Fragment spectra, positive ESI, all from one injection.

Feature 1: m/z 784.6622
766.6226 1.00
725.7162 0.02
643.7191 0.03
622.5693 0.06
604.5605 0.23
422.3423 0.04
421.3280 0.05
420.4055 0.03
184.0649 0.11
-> Tentative composition C46H90NO8+. This scan alone may not settle the call. Some main peaks are unassigned, so the spectrum may be mixed. Retention time: 23.4 min.

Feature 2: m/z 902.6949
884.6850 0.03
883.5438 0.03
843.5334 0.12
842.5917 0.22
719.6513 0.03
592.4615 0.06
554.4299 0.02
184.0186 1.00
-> Tentative composition C54H97NO7P+. This scan alone may not settle the call. Some main peaks are unassigned, so the spectrum may be mixed. Retention time: 23.4 min.

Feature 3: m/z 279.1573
149.0228 1.00 [C8H5O3+]
-> C16H23O4+; most likely C16H22O4 as [M+H]+. No structure assigned. Retention time: 23.5 min.
Possible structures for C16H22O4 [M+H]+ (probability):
  Dibutyl phthalate, CCCCOC(=O)c1ccccc1C(=O)OCCCC: 0.27
  Diisobutyl phthalate, CC(C)COC(=O)c1ccccc1C(=O)OCC(C)C: 0.07
  Octyl hydrogen phthalate, CCCCCCCCOC(=O)c1ccccc1C(=O)O: 0.06
  not listed: 0.60

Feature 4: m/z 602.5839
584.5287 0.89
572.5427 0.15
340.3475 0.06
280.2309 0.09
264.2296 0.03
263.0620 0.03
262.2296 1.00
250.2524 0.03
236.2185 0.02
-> Composition C40H76NO2+; not identified further. This scan alone may not settle the call. Retention time: 23.5 min.

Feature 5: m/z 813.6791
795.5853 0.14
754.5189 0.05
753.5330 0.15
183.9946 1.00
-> Tentative composition C47H94N2O6P+. Retention time: 23.5 min.

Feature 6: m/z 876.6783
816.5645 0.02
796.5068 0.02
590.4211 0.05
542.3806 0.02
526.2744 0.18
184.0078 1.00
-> Tentative composition C52H95NO7P+. This scan alone may not settle the call. Retention time: 23.5 min.

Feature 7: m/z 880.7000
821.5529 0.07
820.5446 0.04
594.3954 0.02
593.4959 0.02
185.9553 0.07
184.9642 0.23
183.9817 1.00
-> Tentative composition C52H97NO7P+. The selected precursor is its M+2 isotope peak. Retention time: 23.7 min.

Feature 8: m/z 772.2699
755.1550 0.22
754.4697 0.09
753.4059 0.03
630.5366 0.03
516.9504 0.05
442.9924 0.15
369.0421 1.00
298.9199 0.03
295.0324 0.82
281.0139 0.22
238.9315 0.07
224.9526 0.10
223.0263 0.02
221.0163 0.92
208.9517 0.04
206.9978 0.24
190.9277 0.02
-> Reads as siloxane background ion. This scan alone may not settle the call. Retention time: 23.7 min.

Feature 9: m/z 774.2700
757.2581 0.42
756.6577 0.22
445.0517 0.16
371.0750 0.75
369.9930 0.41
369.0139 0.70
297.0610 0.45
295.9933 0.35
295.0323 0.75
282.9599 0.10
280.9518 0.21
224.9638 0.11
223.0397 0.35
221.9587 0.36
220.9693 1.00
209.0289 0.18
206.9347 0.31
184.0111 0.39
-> Reads as siloxane background ion. This scan alone may not settle the call. Retention time: 23.7 min.

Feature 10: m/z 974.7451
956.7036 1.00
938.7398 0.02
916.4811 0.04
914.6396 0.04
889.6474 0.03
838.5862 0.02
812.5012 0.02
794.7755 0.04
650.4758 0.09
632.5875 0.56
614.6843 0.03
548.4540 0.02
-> Composition C54H104NO13+; not identified further. This scan alone may not settle the call. Some main peaks are unassigned, so the spectrum may be mixed. Retention time: 23.8 min.

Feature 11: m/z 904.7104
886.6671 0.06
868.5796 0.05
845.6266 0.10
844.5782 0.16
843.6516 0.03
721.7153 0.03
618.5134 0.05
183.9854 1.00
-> Tentative composition C54H99NO7P+. This scan alone may not settle the call. Some main peaks are unassigned, so the spectrum may be mixed. Retention time: 23.8 min.

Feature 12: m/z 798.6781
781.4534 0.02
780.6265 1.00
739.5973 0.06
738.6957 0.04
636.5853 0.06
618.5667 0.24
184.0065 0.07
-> Composition C47H92NO8+; not identified further. This scan alone may not settle the call. Retention time: 23.8 min.

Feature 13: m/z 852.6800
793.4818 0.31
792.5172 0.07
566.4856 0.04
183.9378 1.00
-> Tentative composition C50H95NO7P+. This scan alone may not settle the call. Some main peaks are unassigned, so the spectrum may be mixed. Retention time: 23.9 min.

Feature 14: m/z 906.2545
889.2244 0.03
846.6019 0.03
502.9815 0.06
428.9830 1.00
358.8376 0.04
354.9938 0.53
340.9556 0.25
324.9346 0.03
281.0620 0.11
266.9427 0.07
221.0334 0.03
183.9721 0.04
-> Reads as siloxane background ion. This scan alone may not settle the call. Retention time: 23.9 min.

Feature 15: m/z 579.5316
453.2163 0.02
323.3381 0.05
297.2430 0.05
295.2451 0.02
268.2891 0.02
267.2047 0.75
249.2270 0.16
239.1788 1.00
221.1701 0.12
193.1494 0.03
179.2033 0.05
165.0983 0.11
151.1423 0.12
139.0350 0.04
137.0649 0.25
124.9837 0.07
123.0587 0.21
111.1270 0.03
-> Composition C37H71O4+; not identified further. This scan alone may not settle the call. Retention time: 24.0 min.

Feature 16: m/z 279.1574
149.0229 1.00 [C8H5O3+]
-> C16H23O4+; most likely C16H22O4 as [M+H]+. No structure assigned. Likely class: Benzene and substituted derivatives. Retention time: 24.0 min.
Possible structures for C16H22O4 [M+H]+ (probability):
  Dibutyl phthalate, CCCCOC(=O)c1ccccc1C(=O)OCCCC: 0.27
  Diisobutyl phthalate, CC(C)COC(=O)c1ccccc1C(=O)OCC(C)C: 0.05
  Octyl hydrogen phthalate, CCCCCCCCOC(=O)c1ccccc1C(=O)O: 0.05
  not listed: 0.63

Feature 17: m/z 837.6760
837.6796 0.04 [C47H95N2NaO6P+ precursor]
778.6068 0.47 [C44H86NNaO6P+ (loss of C3H9N)]
655.6228 0.03
654.6143 1.00
632.6320 0.03
614.6222 0.02
146.9814 0.11 [C2H5NaO4P+]
-> Probably SM 42:1;O2, C47H95N2O6P, as [M+Na]+. Retention time: 24.0 min.

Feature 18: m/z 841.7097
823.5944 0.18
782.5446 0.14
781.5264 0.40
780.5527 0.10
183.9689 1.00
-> Composition C49H98N2O6P+; not identified further. This scan alone may not settle the call. Some main peaks are unassigned, so the spectrum may be mixed. Retention time: 24.1 min.

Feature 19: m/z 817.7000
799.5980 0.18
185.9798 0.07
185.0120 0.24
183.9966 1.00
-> Tentative composition C47H96N2O6P+. The selected precursor is its M+2 isotope peak. Retention time: 24.2 min.

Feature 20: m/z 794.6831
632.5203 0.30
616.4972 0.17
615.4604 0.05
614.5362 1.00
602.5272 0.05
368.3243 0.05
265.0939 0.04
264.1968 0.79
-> Composition C48H92NO7+; not identified further. This scan alone may not settle the call. Retention time: 24.2 min.

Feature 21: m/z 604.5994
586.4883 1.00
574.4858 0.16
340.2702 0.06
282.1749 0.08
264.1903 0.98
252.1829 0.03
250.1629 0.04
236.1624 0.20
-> Composition C40H78NO2+; not identified further. This scan alone may not settle the call. Some main peaks are unassigned, so the spectrum may be mixed. Retention time: 24.3 min.

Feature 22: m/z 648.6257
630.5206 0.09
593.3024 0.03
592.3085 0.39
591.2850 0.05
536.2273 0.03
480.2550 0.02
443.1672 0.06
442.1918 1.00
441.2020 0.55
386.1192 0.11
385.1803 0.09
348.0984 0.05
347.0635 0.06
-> Composition C42H82NO3+; not identified further. This scan alone may not settle the call. Retention time: 24.4 min.

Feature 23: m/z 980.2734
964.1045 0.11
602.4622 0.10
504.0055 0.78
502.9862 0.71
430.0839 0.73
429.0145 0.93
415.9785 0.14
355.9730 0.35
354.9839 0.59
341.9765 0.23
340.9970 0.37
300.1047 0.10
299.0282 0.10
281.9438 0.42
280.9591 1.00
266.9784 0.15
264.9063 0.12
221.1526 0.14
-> Reads as siloxane background ion. This scan alone may not settle the call. Retention time: 24.5 min.

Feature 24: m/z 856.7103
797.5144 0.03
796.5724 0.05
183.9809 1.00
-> Tentative composition C50H99NO7P+. This scan alone may not settle the call. Retention time: 24.5 min.

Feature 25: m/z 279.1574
149.0228 1.00 [C8H5O3+]
-> C16H23O4+; most likely C16H22O4 as [M+H]+. No structure assigned. Retention time: 24.5 min.
Possible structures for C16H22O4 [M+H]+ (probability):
  Dibutyl phthalate, CCCCOC(=O)c1ccccc1C(=O)OCCCC: 0.27
  Octyl hydrogen phthalate, CCCCCCCCOC(=O)c1ccccc1C(=O)O: 0.07
  Diisobutyl phthalate, CC(C)COC(=O)c1ccccc1C(=O)OCC(C)C: 0.07
  not listed: 0.59

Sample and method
Sample origin: Homo sapiens
MS platform: LTQ Velos ETD
Preparation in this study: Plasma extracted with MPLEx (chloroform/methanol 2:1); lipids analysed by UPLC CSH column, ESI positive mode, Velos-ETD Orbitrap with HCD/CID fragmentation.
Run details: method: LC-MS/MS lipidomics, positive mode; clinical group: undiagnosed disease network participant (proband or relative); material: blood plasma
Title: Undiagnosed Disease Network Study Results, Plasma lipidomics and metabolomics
